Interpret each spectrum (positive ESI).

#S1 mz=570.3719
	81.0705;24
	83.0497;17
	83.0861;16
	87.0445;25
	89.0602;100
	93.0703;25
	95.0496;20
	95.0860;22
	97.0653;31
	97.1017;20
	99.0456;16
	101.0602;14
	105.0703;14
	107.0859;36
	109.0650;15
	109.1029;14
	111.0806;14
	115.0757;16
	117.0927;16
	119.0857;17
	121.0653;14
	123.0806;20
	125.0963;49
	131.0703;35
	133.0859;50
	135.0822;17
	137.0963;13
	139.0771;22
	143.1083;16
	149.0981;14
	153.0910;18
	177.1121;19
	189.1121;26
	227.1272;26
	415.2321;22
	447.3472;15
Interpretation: By mass alone: 137.0963 C9H13O+, 121.0653 C8H9O+, 119.0857 C9H11+, 115.0757 C6H11O2+, 111.0806 C7H11O+, 109.0650 C7H9O+, 107.0859 C8H11+, 105.0703 C8H9+, 101.0602 C5H9O2+, 97.1017 C7H13+, 97.0653 C6H9O+, 95.0860 C7H11+, 95.0496 C6H7O+, 93.0703 C7H9+, 89.0602 C4H9O2+, 87.0445 C4H7O2+, 83.0861 C6H11+, 83.0497 C5H7O+, 81.0705 C6H9+. Possible markers: 89.0602 (polyethylene glycol unit). No confident formula. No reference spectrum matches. Retention 4.4 min.

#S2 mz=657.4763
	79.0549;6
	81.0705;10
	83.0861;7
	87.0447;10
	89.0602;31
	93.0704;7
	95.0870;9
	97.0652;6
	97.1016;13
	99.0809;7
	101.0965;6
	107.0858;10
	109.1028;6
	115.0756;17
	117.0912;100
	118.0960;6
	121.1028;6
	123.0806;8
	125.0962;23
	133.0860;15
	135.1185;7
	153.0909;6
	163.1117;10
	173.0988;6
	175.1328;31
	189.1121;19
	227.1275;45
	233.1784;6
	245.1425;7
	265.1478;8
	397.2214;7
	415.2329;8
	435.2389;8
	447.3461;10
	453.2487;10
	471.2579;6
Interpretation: [M+H]+ of C33H68O12, probably PPG (11), CC(O)COC(C)COC(C)COC(C)COC(C)COC(C)COC(C)COC(C)COC(C)COC(C)COC(C)CO. A better scan would help confirm this. Retention 4.8 min.
Chance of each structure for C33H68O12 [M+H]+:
PPG (11), CC(O)COC(C)COC(C)COC(C)COC(C)COC(C)COC(C)COC(C)COC(C)COC(C)COC(C)CO (0.82)
not listed (0.18)
Assigned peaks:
79.0549 C6H7+
81.0705 C6H9+
83.0861 C6H11+
87.0447 C4H7O2+
89.0602 C4H9O2+ (piece *COC(C)CO)
93.0704 C7H9+
97.0652 C6H9O+
97.1016 C7H13+
99.0809 C6H11O+
101.0965 C6H13O+
107.0858 C8H11+
115.0756 C6H11O2+
117.0912 C6H13O2+
153.0909 C9H13O2+
163.1117 C11H15O+
175.1328 C9H19O3+
189.1121 C9H17O4+
227.1275 C12H19O4+

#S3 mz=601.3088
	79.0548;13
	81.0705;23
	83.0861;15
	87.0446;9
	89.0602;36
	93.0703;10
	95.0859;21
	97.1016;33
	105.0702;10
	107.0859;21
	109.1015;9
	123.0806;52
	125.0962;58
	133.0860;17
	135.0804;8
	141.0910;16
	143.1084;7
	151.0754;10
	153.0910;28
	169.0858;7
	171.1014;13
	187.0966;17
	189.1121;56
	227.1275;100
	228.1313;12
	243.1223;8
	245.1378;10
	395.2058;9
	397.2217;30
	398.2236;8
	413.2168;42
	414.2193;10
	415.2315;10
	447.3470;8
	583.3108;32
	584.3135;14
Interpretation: By mass alone: 109.1015 C8H13+, 107.0859 C8H11+, 105.0702 C8H9+, 97.1016 C7H13+, 95.0859 C7H11+, 93.0703 C7H9+, 89.0602 C4H9O2+, 87.0446 C4H7O2+, 83.0861 C6H11+, 81.0705 C6H9+, 79.0548 C6H7+. Possible markers: 89.0602 (polyethylene glycol unit). No confident formula. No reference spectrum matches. Retention 4.8 min.

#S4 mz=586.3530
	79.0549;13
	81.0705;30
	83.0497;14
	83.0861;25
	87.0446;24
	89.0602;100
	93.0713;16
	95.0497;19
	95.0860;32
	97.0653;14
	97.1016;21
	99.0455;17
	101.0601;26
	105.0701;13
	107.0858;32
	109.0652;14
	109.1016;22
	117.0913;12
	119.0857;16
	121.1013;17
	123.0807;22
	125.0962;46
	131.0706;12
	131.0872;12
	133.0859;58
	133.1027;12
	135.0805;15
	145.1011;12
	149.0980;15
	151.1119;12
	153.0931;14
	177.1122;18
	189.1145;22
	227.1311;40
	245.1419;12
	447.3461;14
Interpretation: By mass alone: 151.1119 C10H15O+, 145.1011 C11H13+, 131.0706 C6H11O3+, 121.1013 C9H13+, 119.0857 C9H11+, 117.0913 C6H13O2+, 109.1016 C8H13+, 109.0652 C7H9O+, 107.0858 C8H11+, 105.0701 C8H9+, 101.0601 C5H9O2+, 97.1016 C7H13+, 97.0653 C6H9O+, 95.0860 C7H11+, 95.0497 C6H7O+, 89.0602 C4H9O2+, 87.0446 C4H7O2+, 83.0861 C6H11+, 83.0497 C5H7O+, 81.0705 C6H9+, 79.0549 C6H7+. Possible markers: 89.0602 (polyethylene glycol unit). No confident formula. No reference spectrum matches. Retention 4.8 min.

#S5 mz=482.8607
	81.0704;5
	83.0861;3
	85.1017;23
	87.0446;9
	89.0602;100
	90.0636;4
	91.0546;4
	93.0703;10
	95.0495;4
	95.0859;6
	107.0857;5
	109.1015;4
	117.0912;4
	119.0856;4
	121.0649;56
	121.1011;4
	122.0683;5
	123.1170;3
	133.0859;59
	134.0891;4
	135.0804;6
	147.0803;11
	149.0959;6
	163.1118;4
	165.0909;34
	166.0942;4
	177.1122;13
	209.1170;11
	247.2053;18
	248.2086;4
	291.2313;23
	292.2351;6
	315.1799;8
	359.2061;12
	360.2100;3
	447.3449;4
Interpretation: By mass alone: 121.0649 C8H9O+, 95.0859 C7H11+, 93.0703 C7H9+, 89.0602 C4H9O2+, 87.0446 C4H7O2+, 85.1017 C6H13+. Possible markers: 89.0602 (polyethylene glycol unit). No confident formula. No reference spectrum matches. Retention 5.5 min.

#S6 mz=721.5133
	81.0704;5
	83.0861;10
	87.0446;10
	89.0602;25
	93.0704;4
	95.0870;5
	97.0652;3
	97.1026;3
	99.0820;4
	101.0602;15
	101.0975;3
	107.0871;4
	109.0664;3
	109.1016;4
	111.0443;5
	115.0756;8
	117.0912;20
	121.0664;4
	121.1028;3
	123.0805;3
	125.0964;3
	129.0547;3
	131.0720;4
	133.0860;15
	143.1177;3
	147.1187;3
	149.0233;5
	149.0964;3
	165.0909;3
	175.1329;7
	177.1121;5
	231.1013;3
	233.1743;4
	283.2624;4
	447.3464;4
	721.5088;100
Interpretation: Best ion formula, uncertain: C38H73O12+. Another ion of the same compound would help confirm this. Retention 5.7 min.
Assigned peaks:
81.0704 C6H9+
83.0861 C6H11+
87.0446 C4H7O2+
89.0602 C4H9O2+
93.0704 C7H9+
97.0652 C6H9O+
101.0602 C5H9O2+
109.1016 C8H13+
111.0443 C6H7O2+
115.0756 C6H11O2+
117.0912 C6H13O2+
129.0547 C6H9O3+
149.0233 C8H5O3+
149.0964 C10H13O+
165.0909 C10H13O2+
175.1329 C9H19O3+
177.1121 C8H17O4+
231.1013 C14H15O3+
233.1743 C12H25O4+
283.2624 C18H35O2+
721.5088 C38H73O12+ precursor

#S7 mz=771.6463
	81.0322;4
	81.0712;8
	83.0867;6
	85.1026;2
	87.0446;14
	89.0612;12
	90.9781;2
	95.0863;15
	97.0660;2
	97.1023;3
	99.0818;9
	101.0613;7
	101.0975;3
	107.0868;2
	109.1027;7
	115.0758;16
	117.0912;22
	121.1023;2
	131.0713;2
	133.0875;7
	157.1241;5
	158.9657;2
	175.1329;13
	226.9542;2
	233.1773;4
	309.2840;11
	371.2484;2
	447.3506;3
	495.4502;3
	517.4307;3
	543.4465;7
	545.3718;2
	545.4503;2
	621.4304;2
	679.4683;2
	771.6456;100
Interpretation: By mass alone: 117.0912 C6H13O2+, 115.0758 C6H11O2+, 95.0863 C7H11+, 87.0446 C4H7O2+. No confident formula. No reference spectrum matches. Retention 7.3 min.

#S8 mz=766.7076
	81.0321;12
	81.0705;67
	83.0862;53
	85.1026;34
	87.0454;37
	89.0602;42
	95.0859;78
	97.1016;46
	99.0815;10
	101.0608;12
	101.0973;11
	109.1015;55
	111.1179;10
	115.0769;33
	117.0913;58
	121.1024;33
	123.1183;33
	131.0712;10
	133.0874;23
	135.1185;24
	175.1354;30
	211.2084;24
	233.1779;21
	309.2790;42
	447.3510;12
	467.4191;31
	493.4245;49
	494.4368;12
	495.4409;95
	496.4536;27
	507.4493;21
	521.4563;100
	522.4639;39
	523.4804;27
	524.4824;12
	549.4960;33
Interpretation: By mass alone: 131.0712 C6H11O3+, 117.0913 C6H13O2+, 109.1015 C8H13+, 97.1016 C7H13+, 95.0859 C7H11+, 89.0602 C4H9O2+, 83.0862 C6H11+, 81.0705 C6H9+. Possible markers: 89.0602 (polyethylene glycol unit). No confident formula. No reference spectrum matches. Retention 7.6 min.

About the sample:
Listed for the study as a whole: Homo sapiens, environmental samples
MS platform: Orbitrap (Q-Exactive)
Preparation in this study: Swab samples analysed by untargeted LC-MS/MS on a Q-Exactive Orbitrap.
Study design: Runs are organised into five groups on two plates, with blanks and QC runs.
Material: swab
